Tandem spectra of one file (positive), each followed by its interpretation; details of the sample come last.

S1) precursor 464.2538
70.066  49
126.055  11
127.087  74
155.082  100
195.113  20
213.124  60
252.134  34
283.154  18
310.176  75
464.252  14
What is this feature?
Candidate ion formulas, none certain: C27H34N3O4+ (score 0.75, explains 90%). The first would be C27H33N3O4 as [M+H]+. Assuming C27H34N3O4+: peaks explained: 310.176 C15H24N3O4+, 252.134 C12H18N3O3+, 213.124 C10H17N2O3+, 195.113 C10H15N2O2+, 155.082 C7H11N2O2+, 127.087 C6H11N2O+, 126.055 C6H8NO2+, 70.066 C4H8N+. It comes off at 0.6 min.

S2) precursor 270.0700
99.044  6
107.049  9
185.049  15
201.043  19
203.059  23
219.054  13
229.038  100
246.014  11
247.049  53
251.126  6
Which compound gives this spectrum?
Not annotated. It comes off at 1.4 min.

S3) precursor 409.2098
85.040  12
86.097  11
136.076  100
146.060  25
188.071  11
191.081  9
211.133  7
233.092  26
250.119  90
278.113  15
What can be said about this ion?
Tentatively Asn-Tyr-Ile, CCC(C)C(NC(=O)C(Cc1ccc(O)cc1)NC(=O)C(N)CC(N)=O)C(=O)O or a related isomer (C19H28N4O6, [M+H]+). Class: Polypeptides. (p = 0.52). It comes off at 2.0 min.
Peak assignments: m/z 85.040 C3H5N2O+ | m/z 86.097 C5H12N+ | m/z 136.076 C8H10NO+ | m/z 146.060 C9H8NO+ | m/z 188.071 C11H10NO2+ | m/z 191.081 C10H11N2O2+ | m/z 211.133 C12H19O3+ | m/z 233.092 C12H13N2O3+ | m/z 250.119 C12H16N3O3+ | m/z 278.113 C13H16N3O4+
Chance of each structure for C19H28N4O6 [M+H]+: Asn-Tyr-Leu, CC(C)CC(NC(=O)C(Cc1ccc(O)cc1)NC(=O)C(N)CC(N)=O)C(=O)O, p=7% | Asn-Tyr-Ile, CCC(C)C(NC(=O)C(Cc1ccc(O)cc1)NC(=O)C(N)CC(N)=O)C(=O)O, p=4% | other, p=89%

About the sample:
Sample origin: Homo sapiens
Instrument: Q Exactive
Material: oral cavity
Extract: ethanol-water (9:1)
Clinical group: healthy
Method: C18 positive ESI, Q Exactive
Title: Amerindians UrbanizationGradient
Repository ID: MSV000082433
